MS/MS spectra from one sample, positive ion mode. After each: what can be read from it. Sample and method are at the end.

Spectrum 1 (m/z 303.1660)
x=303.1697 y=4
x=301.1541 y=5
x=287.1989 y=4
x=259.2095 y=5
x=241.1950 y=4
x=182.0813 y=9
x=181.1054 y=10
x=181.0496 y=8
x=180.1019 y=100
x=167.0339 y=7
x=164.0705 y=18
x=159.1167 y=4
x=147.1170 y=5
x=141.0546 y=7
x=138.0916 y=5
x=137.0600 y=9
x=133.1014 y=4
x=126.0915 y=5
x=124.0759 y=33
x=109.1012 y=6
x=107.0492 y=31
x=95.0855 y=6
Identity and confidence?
Low-mass fragments fit 147.1170 C11H15+, 109.1012 C8H13+, 95.0855 C7H11+. Tentative formulas, best first: C12H23N4O5+ (86% of fragment height). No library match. Observed at 3.6 min.

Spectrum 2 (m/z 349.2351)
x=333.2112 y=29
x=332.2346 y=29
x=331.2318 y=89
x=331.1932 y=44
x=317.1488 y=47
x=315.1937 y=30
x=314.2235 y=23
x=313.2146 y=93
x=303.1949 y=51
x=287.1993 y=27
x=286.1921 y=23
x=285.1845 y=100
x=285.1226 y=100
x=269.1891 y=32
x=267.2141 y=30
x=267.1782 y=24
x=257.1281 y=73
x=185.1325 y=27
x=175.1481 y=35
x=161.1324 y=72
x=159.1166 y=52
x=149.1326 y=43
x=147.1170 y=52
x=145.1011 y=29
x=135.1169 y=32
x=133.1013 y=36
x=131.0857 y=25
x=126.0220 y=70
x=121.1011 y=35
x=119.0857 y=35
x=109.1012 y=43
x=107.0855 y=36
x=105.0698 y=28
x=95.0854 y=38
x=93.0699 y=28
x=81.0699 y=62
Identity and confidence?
Losses from the precursor: 2 H2O to 313.2146, C2H6O to 303.1949. Composition C21H33O4+; not identified further. A better scan would help confirm this. Observed at 3.6 min.
Chance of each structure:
CC12CCC(O)CC1CCC1C2C(O)CC2(C)C1CCC2(O)C(=O)CO as [M+H-H2O]+ (0.25)
CC(=O)C1(O)CCC2C3CCC4CC(O)CCC4(C)C3C(=O)CC21C as [M+H]+ (0.09)
Alfadolone, CC12CC(=O)C3C(CCC4CC(O)CCC43C)C1CCC2C(=O)CO as [M+H]+ (0.08)
CC1(O)OC2OC3CC24C(CCC14)C1CCC2CC(O)CCC2(C)C31 as [M+H]+ (0.05)
CC(O)C1CCC2C3=CC(=O)C4CC(O)C(O)CC4(C)C3CCC21C as [M+H]+ (0.04)
not listed (0.49)

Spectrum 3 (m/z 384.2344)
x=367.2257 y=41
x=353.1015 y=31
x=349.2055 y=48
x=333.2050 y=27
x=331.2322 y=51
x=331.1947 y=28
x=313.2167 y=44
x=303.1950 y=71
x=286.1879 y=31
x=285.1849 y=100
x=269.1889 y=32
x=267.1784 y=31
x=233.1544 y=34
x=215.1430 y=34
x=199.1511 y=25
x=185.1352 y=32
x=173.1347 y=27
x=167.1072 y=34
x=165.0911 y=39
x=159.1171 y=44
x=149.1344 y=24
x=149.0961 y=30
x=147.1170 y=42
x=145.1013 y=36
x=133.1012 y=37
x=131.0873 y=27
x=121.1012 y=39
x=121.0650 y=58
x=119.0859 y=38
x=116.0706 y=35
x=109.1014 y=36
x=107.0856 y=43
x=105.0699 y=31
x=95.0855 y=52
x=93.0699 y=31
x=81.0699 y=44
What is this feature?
Ion formula probably C20H34NO6+. Observed at 3.6 min.

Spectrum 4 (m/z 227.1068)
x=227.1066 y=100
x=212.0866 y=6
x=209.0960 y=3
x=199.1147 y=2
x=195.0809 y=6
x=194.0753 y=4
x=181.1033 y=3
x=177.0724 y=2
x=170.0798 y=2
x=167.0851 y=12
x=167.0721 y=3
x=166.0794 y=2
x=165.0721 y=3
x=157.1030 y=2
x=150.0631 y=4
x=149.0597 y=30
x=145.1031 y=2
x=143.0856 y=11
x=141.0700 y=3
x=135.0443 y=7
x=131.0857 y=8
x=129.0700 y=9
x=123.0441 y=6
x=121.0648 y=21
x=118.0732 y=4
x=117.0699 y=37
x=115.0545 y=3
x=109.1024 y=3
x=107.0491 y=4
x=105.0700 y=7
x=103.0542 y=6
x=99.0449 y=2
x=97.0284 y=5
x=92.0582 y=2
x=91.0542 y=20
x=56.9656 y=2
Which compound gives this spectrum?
Losses from the precursor: CH4O to 195.0809, C2H4O2 to 167.0851, C6H6 to 149.0597. [M+H]+ of C15H14O2; best candidate, uncertain: Pinosylvin methyl ether, COc1cc(O)cc(C=Cc2ccccc2)c1. Class: Stilbenes. Observed at 3.6 min.
Chance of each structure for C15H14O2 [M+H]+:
Pinosylvin methyl ether, COc1cc(O)cc(C=Cc2ccccc2)c1 (0.65)
C=C1C(OC)=CC(=O)C1C=Cc1ccccc1 (0.04)
5-methoxy-2-[(E)-2-phenylethenyl]phenol, COc1ccc(C=Cc2ccccc2)c(O)c1 (0.03)
not listed (0.28)

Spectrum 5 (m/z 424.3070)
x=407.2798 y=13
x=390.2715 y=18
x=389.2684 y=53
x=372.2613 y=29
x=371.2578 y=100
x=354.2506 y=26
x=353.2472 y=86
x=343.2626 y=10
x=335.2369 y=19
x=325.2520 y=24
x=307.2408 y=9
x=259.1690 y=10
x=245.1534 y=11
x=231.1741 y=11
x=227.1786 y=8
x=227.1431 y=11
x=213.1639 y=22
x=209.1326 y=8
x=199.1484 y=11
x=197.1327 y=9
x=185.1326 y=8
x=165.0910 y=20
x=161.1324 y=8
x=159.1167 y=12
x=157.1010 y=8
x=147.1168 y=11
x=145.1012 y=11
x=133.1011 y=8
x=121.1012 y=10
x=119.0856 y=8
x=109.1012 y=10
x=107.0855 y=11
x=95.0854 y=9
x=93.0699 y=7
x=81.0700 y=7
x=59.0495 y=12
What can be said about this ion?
Losses from the precursor: NH3 to 407.2798, H2O + NH3 to 389.2684. [M+NH4]+ of C24H38O5; probably 3-alpha-7-beta-12-keto, CC(CCC(=O)O)C1CCC2C3C(O)CC4CC(O)CCC4(C)C3CC(=O)C12C or a near isomer. Class: Steroids and steroid derivatives. Observed at 3.7 min.
Chance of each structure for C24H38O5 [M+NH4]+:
3-alpha-7-beta-12-keto, CC(CCC(=O)O)C1CCC2C3C(O)CC4CC(O)CCC4(C)C3CC(=O)C12C (0.47)
CC(CCC(=O)O)C1CCC2C3C(=O)C(O)C4CC(O)CCC4(C)C3CCC12C (0.05)
3alpha,12beta-Dihydroxy-11-oxo-5beta-cholan-24-oic Acid, CC(CCC(=O)O)C1CCC2C3CCC4CC(O)CCC4(C)C3C(=O)C(O)C12C (0.04)
CC(CCC(=O)O)C1CCC2C3OC(=O)CC4CC(O)CCC4(C)C3CCC12C (0.03)
CC(CCC(=O)O)C1CC(=O)C2C3CCC4CC(O)CCC4(C)C3CC(O)C12C (0.03)
not listed (0.38)

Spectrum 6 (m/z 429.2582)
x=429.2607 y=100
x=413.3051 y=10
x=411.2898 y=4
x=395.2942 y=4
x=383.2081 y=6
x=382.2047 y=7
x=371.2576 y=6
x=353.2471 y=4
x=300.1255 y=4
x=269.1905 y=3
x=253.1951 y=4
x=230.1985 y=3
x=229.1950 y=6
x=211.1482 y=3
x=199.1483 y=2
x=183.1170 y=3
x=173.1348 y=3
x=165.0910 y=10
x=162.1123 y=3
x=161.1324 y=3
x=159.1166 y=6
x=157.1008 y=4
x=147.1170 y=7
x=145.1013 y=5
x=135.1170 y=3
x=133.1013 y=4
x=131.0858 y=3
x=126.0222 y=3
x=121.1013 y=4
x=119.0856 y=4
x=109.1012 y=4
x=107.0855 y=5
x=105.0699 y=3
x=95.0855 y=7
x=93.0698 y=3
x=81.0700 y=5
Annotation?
Ion formula probably C24H38NaO5+. This ion alone may not settle the call. Observed at 3.7 min.

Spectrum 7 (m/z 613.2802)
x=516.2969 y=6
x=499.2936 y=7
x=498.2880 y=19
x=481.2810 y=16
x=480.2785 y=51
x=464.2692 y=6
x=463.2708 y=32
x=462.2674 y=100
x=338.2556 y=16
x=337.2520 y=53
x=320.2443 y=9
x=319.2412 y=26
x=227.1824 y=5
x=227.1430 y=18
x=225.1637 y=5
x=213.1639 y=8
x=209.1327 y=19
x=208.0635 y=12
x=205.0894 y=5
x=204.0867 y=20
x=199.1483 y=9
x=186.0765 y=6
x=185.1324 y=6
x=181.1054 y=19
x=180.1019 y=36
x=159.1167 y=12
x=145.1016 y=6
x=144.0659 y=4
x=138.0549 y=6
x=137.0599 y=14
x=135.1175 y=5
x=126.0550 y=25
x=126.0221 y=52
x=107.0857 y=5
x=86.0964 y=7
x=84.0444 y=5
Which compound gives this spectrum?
Tentatively 3-Sulfocholyltaurine, CC(CCC(=O)NCCS(=O)(=O)O)C1CCC2C3C(O)CC4CC(OS(=O)(=O)O)CCC4(C)C3CC(O)C12C or a related isomer (C26H45NO10S2, [M+NH4]+). Class: Steroids and steroid derivatives. Observed at 3.7 min.
Chance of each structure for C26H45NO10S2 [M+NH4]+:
3-Sulfocholyltaurine, CC(CCC(=O)NCCS(=O)(=O)O)C1CCC2C3C(O)CC4CC(OS(=O)(=O)O)CCC4(C)C3CC(O)C12C (0.28)
CC(CCC(=O)NCCS(=O)(=O)O)C1CCC2C3C(OS(=O)(=O)O)CC4CC(O)CCC4(C)C3CC(O)C12C (0.14)
CC(CCC(=O)NCCS(=O)(=O)O)C1CCC2C3C(O)CC4CC(O)CCC4(C)C3CC(OS(=O)(=O)O)C12C (in silico) (0.03)
not listed (0.55)

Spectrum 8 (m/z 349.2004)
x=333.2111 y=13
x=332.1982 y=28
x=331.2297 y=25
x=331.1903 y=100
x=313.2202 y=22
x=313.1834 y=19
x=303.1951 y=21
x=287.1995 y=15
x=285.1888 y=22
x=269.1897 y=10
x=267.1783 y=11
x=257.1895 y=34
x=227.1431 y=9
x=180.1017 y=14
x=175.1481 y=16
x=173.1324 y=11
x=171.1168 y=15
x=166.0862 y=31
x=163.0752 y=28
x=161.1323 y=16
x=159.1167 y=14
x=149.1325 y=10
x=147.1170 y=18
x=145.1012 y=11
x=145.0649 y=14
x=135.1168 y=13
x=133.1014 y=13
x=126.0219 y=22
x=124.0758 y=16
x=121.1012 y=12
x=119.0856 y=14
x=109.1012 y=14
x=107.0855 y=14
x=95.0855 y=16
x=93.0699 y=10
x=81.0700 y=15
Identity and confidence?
Losses from the precursor: H2O to 331.1903, CH2O2 to 303.1951. Ion C20H29O5+, likely [M+H]+ of C20H28O5; structure open. Observed at 3.7 min.

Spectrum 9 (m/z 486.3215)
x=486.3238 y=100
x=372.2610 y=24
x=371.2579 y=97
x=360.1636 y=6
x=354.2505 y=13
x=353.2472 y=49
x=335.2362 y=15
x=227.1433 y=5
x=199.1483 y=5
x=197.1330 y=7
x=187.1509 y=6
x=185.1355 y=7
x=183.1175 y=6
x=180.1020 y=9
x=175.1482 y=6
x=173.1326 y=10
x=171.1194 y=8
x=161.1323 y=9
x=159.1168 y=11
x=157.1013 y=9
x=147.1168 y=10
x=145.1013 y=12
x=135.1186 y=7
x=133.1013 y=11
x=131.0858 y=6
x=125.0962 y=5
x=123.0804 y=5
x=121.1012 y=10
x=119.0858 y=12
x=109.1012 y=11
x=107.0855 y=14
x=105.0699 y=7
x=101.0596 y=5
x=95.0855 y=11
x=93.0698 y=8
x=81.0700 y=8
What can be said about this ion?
Ion formula probably C29H44NO5+. Observed at 3.7 min.

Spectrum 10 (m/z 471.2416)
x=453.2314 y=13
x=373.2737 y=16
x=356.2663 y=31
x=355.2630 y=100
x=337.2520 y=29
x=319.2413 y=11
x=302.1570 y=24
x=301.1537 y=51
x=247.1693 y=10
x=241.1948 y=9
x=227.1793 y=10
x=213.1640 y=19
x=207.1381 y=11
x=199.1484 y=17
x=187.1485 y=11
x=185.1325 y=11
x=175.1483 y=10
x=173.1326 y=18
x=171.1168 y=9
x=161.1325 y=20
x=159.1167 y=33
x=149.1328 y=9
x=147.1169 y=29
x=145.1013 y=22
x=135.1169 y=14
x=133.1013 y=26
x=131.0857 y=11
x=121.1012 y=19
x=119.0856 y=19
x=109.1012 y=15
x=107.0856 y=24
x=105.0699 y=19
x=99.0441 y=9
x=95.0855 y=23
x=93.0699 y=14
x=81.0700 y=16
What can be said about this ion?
Losses from the precursor: H2O to 453.2314. Ion formula probably C24H39O7S+. Class: Steroids and steroid derivatives. Observed at 3.7 min.

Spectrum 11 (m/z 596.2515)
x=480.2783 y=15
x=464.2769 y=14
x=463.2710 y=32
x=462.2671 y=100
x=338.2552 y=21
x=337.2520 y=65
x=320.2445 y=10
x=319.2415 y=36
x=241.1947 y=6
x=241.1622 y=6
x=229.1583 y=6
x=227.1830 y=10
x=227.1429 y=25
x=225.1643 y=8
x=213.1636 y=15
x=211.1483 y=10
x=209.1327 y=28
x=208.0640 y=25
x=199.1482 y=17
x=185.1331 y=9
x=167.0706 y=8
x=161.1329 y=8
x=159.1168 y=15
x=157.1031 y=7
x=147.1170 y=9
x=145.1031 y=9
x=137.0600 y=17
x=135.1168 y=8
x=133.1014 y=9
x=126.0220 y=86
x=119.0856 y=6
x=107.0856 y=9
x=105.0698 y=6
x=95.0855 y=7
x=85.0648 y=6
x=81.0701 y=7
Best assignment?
Tentatively 3-Sulfocholyltaurine, CC(CCC(=O)NCCS(=O)(=O)O)C1CCC2C3C(O)CC4CC(OS(=O)(=O)O)CCC4(C)C3CC(O)C12C or a related isomer (C26H45NO10S2, [M+H]+). Class: Steroids and steroid derivatives. Observed at 3.7 min.
Chance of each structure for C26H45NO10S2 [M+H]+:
3-Sulfocholyltaurine, CC(CCC(=O)NCCS(=O)(=O)O)C1CCC2C3C(O)CC4CC(OS(=O)(=O)O)CCC4(C)C3CC(O)C12C (0.40)
CC(CCC(=O)NCCS(=O)(=O)O)C1CCC2C3C(OS(=O)(=O)O)CC4CC(O)CCC4(C)C3CC(O)C12C (0.13)
CC(CCC(=O)NCCS(=O)(=O)O)C1CCC2C3C(OS(=O)(=O)O)C(O)C4CC(O)CCC4(C)C3CCC12C (0.06)
not listed (0.41)

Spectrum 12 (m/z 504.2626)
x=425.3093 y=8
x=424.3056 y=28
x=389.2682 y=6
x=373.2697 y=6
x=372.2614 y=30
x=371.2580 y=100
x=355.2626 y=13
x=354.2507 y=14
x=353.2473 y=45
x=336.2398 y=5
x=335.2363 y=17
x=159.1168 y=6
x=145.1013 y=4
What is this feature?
Losses from the precursor: SO3 to 424.3056. Ion formula probably C24H42NO8S+. Observed at 3.7 min.

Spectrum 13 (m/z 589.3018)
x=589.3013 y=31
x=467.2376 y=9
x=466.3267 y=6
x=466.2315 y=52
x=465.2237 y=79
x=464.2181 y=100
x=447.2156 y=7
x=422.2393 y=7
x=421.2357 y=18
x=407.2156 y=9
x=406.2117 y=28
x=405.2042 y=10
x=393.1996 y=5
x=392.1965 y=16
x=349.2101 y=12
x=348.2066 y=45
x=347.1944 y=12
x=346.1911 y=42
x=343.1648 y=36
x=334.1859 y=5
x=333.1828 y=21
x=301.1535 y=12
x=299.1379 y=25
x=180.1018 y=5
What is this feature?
Ion C33H41N4O6+, likely [M+H]+ of C33H40N4O6; structure open. Class: Tetrapyrroles and derivatives. Observed at 3.7 min.
Chance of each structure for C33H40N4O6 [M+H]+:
CC=C1C(=CC2=NC(=Cc3[nH]c(CC4NC(=O)C(CC)=C4C)c(C)c3CCC(=O)O)C(CCC(=O)O)=C2C)NC(=O)C1C (in silico) (0.13)
not listed (0.87)

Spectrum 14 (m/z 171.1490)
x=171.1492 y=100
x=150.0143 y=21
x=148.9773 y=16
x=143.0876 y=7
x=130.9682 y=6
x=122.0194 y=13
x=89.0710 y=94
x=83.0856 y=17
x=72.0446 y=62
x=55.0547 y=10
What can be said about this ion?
[M+H]+ of C9H18N2O; best candidate, uncertain: 3-Cyclohexyl-1,1-dimethylurea, CN(C)C(=O)NC1CCCCC1. Observed at 3.7 min.
Chance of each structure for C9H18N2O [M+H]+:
3-Cyclohexyl-1,1-dimethylurea, CN(C)C(=O)NC1CCCCC1 (0.62)
not listed (0.38)

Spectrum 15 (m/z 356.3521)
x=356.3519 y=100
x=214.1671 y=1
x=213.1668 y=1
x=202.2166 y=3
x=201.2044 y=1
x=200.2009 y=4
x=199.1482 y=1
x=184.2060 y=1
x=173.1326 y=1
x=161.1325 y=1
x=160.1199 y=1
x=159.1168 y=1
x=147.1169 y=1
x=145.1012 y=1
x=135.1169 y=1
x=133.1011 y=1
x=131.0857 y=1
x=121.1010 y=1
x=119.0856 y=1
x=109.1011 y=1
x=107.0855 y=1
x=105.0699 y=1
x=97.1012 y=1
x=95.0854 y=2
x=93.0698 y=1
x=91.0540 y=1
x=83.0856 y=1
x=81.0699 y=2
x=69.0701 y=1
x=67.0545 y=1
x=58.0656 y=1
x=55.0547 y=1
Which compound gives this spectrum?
Ion formula probably C22H46NO2+. Observed at 3.7 min.

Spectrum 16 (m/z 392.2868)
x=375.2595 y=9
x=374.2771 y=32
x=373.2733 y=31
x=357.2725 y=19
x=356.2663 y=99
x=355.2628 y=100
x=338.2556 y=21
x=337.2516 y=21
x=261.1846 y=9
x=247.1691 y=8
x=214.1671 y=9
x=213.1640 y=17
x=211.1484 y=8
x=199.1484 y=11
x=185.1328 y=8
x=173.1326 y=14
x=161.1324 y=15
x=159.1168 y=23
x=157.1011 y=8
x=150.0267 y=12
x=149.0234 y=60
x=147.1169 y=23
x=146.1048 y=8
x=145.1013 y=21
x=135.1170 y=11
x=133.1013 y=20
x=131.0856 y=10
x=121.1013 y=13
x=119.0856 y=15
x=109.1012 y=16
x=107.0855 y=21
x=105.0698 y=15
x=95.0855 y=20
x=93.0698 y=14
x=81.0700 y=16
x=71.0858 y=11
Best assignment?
Losses from the precursor: H2O to 374.2771, 2 H2O to 356.2663, 3 H2O to 338.2556. Composition C24H39O4+; not identified further. Class: Steroids and steroid derivatives. The selected precursor is its M+1 isotope peak. Observed at 3.7 min.

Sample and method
Source: Mus musculus
Mass spectrometer: Q-Exactive
Preparation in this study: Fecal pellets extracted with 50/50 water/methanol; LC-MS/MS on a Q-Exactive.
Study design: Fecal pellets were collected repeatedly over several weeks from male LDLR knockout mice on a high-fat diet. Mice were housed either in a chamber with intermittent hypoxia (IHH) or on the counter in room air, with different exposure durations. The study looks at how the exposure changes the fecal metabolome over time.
Run details: setting: On counter; treatment: room air control; extract: 50/50 water/methanol; medium: high-fat diet; dose: 6 weeks; genotype: LDLR knockout; cage: 8; material: feces; time: collection 9; latitude and longitude as deposited: 32.84 N, 117.26 W
Project: Mouse Fecal Metabolites
